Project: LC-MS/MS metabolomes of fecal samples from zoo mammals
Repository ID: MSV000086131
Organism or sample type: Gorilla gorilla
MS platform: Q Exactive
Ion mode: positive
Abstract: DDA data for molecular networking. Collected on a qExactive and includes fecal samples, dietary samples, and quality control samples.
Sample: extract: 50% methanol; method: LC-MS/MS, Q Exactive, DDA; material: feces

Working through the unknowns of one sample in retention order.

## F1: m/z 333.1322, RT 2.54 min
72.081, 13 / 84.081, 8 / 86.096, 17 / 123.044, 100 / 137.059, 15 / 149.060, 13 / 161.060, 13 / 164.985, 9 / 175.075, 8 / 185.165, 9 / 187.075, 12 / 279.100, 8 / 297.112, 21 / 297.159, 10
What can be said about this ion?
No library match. Formula: undetermined. Losses from the precursor: 2 H2O to 297.112, C6H10O4 to 187.075. By mass alone: 123.044 C7H7O2+, 86.096 C5H12N+, 84.081 C5H10N+, 72.081 C4H10N+. Often a marker: 86.096 (leucine or isoleucine immonium); isomers are possible.

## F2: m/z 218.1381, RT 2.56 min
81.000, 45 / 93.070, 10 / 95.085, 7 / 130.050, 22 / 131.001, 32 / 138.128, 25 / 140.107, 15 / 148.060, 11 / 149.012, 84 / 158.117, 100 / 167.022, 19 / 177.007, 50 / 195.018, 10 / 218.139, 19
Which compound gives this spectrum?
Best ion formula, uncertain: C10H20NO4+.

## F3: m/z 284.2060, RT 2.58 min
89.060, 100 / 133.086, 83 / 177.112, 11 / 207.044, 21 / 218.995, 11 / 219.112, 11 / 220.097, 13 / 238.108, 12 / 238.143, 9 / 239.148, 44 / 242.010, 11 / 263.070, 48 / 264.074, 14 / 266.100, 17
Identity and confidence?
C12H30NO6+; most likely C12H26O6 as [M+NH4]+. No structure assigned. Likely class: Organooxygen compounds. This scan alone may not settle the call.
Fragment ions: 89.060: C4H9O2+ | 133.086: C6H13O3+ | 239.148: C10H23O6+ loss of C2H7N
Structure candidates for C12H26O6 [M+NH4]+, most likely first: 49% 3,6,9,12,15-Pentaoxaheptadecan-1-ol, CCOCCOCCOCCOCCOCCO | 51% something else

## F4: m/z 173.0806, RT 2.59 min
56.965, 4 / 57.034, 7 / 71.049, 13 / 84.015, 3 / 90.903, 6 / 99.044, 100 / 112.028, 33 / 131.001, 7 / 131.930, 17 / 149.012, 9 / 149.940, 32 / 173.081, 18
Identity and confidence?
Best ion formula, uncertain: C8H13O4+. This spectrum alone may not be enough to confirm it.
Fragment ions: 57.034: C3H5O+ | 71.049: C4H7O+ | 99.044: C5H7O2+ loss of C3H6O2 | 173.081: C8H13O4+ precursor
Structure candidates for C8H14O5 [M+H-H2O]+, most likely first: 14% 2,3-dihydroxypropyl 5-oxopentanoate, O=CCCCC(=O)OCC(O)CO | 86% something else

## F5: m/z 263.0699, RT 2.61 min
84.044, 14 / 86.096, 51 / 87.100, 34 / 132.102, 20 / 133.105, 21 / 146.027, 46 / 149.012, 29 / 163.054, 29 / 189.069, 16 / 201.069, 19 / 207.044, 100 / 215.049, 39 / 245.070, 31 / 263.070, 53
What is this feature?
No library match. Formula: undetermined. Losses from the precursor: C2H2O3 to 189.069. By mass alone: 132.102 C6H14NO2+, 86.096 C5H12N+, 84.044 C4H6NO+. Often a marker: 86.096 (leucine or isoleucine immonium); isomers are possible.

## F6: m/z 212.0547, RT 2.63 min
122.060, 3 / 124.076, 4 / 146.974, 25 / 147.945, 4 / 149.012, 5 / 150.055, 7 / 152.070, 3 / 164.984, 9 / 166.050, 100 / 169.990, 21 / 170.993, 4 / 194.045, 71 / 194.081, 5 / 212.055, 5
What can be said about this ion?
Best ion formula, uncertain: C9H10NO5+.
Fragment ions: 124.076: C7H10NO+ loss of C2O4 | 150.055: C8H8NO2+ loss of CH2O3 | 166.050: C8H8NO3+ loss of CH2O2 | 194.045: C9H8NO4+ loss of H2O | 212.055: C9H10NO5+ precursor
Structure candidates for C9H9NO5 [M+H]+, most likely first: 16% Betalamic acid, O=CC=C1C=C(C(=O)O)NC(C(=O)O)C1 | 12% O=CC(C(=O)O)=C1C=CNC(C(=O)O)C1 | 12% O=C(O)C(=O)C=CC1=CNC(C(=O)O)C1 | 60% something else

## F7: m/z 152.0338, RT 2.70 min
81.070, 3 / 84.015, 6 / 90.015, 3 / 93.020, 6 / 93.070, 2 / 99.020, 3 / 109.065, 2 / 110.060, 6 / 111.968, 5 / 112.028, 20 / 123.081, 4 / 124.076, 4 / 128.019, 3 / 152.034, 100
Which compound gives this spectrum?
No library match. Formula: undetermined.

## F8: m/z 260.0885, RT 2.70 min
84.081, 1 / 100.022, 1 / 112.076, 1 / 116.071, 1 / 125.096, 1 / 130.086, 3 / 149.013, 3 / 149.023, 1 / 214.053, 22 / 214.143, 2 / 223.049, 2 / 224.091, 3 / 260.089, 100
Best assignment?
The ion is C12H15NNaO4+. This ion alone may not settle the call.

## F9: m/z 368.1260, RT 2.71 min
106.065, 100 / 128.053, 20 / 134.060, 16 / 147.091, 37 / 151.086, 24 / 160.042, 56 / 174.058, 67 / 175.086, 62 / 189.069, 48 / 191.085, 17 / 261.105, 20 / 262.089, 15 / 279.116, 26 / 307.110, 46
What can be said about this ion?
Tentatively CC1(C)SC(C(NC(=O)C(N)c2ccccc2)C(=O)O)NC1C(=O)O or a related isomer (C16H21N3O5S, [M+H]+).
Fragment ions: 106.065: C7H8N+ | 128.053: C6H10NS+ | 134.060: C8H8NO+ | 147.091: C9H11N2+ | 151.086: C8H11N2O+ | 160.042: C6H10NO2S+ | 174.058: C7H12NO2S+ | 175.086: C10H11N2O+ | 261.105: C14H17N2OS+ | 262.089: C14H16NO2S+ | 279.116: C14H19N2O2S+ loss of C2H3NO3 | 307.110: C15H19N2O3S+ loss of CH3NO2
Structure candidates for C16H21N3O5S [M+H]+, most likely first: 60% CC1(C)SC(C(NC(=O)C(N)c2ccccc2)C(=O)O)NC1C(=O)O | 40% something else

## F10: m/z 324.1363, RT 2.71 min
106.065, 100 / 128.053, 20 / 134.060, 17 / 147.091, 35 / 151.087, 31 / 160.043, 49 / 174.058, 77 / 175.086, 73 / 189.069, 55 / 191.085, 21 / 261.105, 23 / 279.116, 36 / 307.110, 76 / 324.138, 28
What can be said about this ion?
[M+H]+ of C15H21N3O3S, probably CC1(C)SC(CNC(=O)C(N)c2ccccc2)NC1C(=O)O. Likely class: Carboxylic acids and derivatives.
Fragment ions: 106.065: C7H8N+ | 128.053: C6H10NS+ | 134.060: C8H8NO+ | 147.091: C9H11N2+ | 151.087: C8H11N2O+ | 160.043: C6H10NO2S+ | 174.058: C7H12NO2S+ | 175.086: C10H11N2O+ | 189.069: C7H13N2O2S+ | 191.085: C7H15N2O2S+ | 261.105: C14H17N2OS+ loss of CH5NO2 | 279.116: C14H19N2O2S+ loss of CH3NO | 307.110: C15H19N2O3S+ loss of NH3 | 324.138: C15H22N3O3S+ precursor
Structure candidates for C15H21N3O3S [M+H]+, most likely first: 71% CC1(C)SC(CNC(=O)C(N)c2ccccc2)NC1C(=O)O | 29% something else

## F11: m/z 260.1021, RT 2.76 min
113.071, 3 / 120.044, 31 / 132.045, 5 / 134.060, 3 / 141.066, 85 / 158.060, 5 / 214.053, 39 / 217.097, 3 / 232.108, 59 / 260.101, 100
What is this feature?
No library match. Formula: undetermined. Losses from the precursor: CO to 232.108. By mass alone: 141.066 C6H9N2O2+.

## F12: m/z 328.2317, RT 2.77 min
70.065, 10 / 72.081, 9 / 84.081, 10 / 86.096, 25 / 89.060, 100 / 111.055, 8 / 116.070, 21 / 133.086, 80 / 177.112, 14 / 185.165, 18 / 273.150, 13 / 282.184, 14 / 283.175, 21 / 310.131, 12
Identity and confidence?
The ion is C14H34NO7+. Likely class: Organooxygen compounds. This scan alone may not settle the call.
Fragment ions: 89.060: C4H9O2+ | 133.086: C6H13O3+ | 177.112: C8H17O4+ | 283.175: C12H27O7+ loss of C2H7N

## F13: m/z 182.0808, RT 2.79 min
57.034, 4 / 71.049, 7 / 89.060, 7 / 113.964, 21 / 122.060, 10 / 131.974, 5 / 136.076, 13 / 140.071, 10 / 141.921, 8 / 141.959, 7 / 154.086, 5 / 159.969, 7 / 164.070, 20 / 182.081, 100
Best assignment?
Best ion formula, uncertain: C9H12NO3+.
Fragment ions: 57.034: C3H5O+ | 71.049: C4H7O+ | 89.060: C4H9O2+ loss of C5H3NO | 122.060: C7H8NO+ loss of C2H4O2 | 136.076: C8H10NO+ loss of CH2O2 | 140.071: C7H10NO2+ loss of C2H2O | 154.086: C8H12NO2+ loss of CO | 164.070: C9H10NO2+ loss of H2O | 182.081: C9H12NO3+ precursor

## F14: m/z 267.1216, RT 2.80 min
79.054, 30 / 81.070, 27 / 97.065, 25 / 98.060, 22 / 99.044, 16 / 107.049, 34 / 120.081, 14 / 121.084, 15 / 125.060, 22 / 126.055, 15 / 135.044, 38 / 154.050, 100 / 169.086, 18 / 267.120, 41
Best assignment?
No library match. Formula: undetermined. By mass alone: 169.086 C9H13O3+, 125.060 C7H9O2+, 120.081 C8H10N+, 107.049 C7H7O+, 99.044 C5H7O2+, 98.060 C5H8NO+, 97.065 C6H9O+, 81.070 C6H9+, 79.054 C6H7+.

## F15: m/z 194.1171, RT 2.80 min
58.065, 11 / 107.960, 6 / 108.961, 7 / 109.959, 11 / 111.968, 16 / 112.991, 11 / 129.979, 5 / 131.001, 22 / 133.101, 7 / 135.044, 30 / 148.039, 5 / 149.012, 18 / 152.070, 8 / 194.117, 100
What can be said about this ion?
Best ion formula, uncertain: C11H16NO2+.

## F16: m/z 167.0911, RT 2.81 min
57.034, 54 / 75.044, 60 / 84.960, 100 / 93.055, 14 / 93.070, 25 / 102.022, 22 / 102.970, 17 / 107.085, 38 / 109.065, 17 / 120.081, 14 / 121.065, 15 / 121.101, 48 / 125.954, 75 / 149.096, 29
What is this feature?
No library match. Formula: undetermined. By mass alone: 93.055 C3H9O3+, 75.044 C3H7O2+.

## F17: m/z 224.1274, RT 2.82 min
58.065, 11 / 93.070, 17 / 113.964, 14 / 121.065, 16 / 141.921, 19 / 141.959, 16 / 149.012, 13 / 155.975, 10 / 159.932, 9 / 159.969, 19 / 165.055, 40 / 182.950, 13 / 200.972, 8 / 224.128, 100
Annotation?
The ion is C12H18NO3+.

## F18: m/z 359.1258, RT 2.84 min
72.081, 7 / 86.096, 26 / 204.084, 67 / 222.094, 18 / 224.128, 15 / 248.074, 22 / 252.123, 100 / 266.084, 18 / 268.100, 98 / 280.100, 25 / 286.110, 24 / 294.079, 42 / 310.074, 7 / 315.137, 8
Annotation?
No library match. Formula candidates: C15H23N2O6S+ (score 0.61, explains 100%). Top candidate: [M+H]+ of C15H22N2O6S. Assuming C15H23N2O6S+: fragment formulas: 315.137 C14H23N2O4S+, 310.074 C14H16NO5S+, 294.079 C14H16NO4S+, 286.110 C13H20NO4S+, 280.100 C14H18NO3S+, 268.100 C13H18NO3S+, 266.084 C13H16NO3S+, 252.123 C13H18NO4+, 248.074 C13H14NO2S+, 224.128 C12H18NO3+, 222.094 C12H16NOS+, 204.084 C12H14NS+, 86.096 C5H12N+, 72.081 C4H10N+.

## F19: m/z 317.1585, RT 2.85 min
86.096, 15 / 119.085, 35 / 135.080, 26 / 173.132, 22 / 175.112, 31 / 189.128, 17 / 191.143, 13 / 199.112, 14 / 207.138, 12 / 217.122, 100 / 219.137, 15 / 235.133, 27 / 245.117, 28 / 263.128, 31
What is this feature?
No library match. Formula: undetermined. Losses from the precursor: 3 H2O to 263.128. By mass alone: 173.132 C13H17+, 135.080 C9H11O+, 119.085 C9H11+, 86.096 C5H12N+.

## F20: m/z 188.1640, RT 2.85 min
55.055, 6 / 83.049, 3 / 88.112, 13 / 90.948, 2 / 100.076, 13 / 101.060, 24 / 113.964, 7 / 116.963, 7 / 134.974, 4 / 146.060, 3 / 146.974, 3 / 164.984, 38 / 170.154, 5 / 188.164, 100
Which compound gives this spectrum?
C10H22NO2+; most likely C10H21NO2 as [M+H]+. No structure assigned.
Fragment ions: 55.055: C4H7+ | 83.049: C5H7O+ | 88.112: C5H14N+ | 100.076: C5H10NO+ loss of C5H12O | 101.060: C5H9O2+ loss of C5H13N | 170.154: C10H20NO+ loss of H2O | 188.164: C10H22NO2+ precursor
Structure candidates for C10H21NO2 [M+H]+, most likely first: 8% 5-(pentylamino)pentanoic acid, CCCCCNCCCCC(=O)O | 5% 5-(3-methylbutylamino)pentanoic acid, CC(C)CCNCCCCC(=O)O | 87% something else

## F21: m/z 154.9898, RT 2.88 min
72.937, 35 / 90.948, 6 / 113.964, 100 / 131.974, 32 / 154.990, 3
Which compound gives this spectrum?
Reads as inorganic or metal-containing ion.

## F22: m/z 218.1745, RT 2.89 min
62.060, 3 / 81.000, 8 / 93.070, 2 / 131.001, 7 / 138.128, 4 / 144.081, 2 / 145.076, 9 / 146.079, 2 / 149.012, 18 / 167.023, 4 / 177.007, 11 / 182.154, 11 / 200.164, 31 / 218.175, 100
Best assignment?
C11H24NO3+; most likely C11H23NO3 as [M+H]+. No structure assigned.

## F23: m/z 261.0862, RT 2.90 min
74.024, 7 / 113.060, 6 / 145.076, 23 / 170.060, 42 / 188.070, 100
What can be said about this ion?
[M+H]+ of C13H12N2O4, probably O=C(O)C1Cc2c([nH]c3ccccc23)C(C(=O)O)N1.
Fragment ions: 74.024: C2H4NO2+ | 113.060: C6H9O2+ | 145.076: C9H9N2+ | 170.060: C11H8NO+ loss of C2H5NO3 | 188.070: C11H10NO2+ loss of C2H3NO2
Structure candidates for C13H12N2O4 [M+H]+, most likely first: 73% O=C(O)C1Cc2c([nH]c3ccccc23)C(C(=O)O)N1 | 27% something else

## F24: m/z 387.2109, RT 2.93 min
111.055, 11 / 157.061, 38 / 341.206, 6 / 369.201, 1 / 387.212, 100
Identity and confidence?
Best ion formula, uncertain: C18H31N2O7+.
Fragment ions: 111.055: C5H7N2O+ | 157.061: C6H9N2O3+ | 341.206: C17H29N2O5+ loss of CH2O2 | 387.212: C18H31N2O7+ precursor

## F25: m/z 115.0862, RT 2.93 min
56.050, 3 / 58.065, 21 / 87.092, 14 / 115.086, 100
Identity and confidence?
Tentatively 1,3-Dimethyl-2-imidazolidinone, CN1CCN(C)C1=O (C5H10N2O, [M+H]+).
Fragment ions: 56.050: C3H6N+ loss of C2H5NO | 58.065: C3H8N+ loss of C2H3NO | 87.092: C4H11N2+ loss of CO | 115.086: C5H11N2O+ precursor
Structure candidates for C5H10N2O [M+H]+, most likely first: 68% 1,3-Dimethyl-2-imidazolidinone, CN1CCN(C)C1=O | 7% 1-methylpiperazin-2-one, CN1CCNCC1=O | 25% something else

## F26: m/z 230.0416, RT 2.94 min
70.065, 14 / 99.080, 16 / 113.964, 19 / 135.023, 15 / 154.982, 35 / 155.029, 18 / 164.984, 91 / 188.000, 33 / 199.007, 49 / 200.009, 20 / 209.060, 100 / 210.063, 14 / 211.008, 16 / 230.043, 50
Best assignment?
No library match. Formula: undetermined. By mass alone: 70.065 C4H8N+.

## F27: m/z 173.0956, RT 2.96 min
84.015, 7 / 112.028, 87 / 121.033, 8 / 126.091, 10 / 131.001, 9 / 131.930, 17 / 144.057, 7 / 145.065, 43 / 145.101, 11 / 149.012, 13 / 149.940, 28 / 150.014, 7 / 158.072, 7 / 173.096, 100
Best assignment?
The ion is C12H13O+. This scan alone may not settle the call. Much of the strong signal is not assigned to this ion.

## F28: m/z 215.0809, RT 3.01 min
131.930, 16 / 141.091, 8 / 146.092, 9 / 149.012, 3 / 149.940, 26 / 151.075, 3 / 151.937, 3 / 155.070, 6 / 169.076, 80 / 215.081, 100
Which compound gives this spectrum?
Best ion formula, uncertain: C12H11N2O2+.
Fragment ions: 169.076: C11H9N2+ loss of CH2O2 | 215.081: C12H11N2O2+ precursor
Structure candidates for C12H10N2O2 [M+H]+, most likely first: 36% 4,9-dihydro-3H-pyrido[3,4-b]indole-3-carboxylic acid, O=C(O)C1Cc2c([nH]c3ccccc23)C=N1 | 64% something else

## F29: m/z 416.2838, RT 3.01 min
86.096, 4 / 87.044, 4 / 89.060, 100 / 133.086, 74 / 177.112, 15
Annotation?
C18H42NO9+; most likely C18H38O9 as [M+NH4]+. No structure assigned.
Fragment ions: 87.044: C4H7O2+ | 89.060: C4H9O2+ | 133.086: C6H13O3+ | 177.112: C8H17O4+
Structure candidates for C18H38O9 [M+NH4]+, most likely first: 41% 3,6,9,12,15,18,21,24-octaoxahexacosan-1-ol, CCOCCOCCOCCOCCOCCOCCOCCOCCO | 59% something else
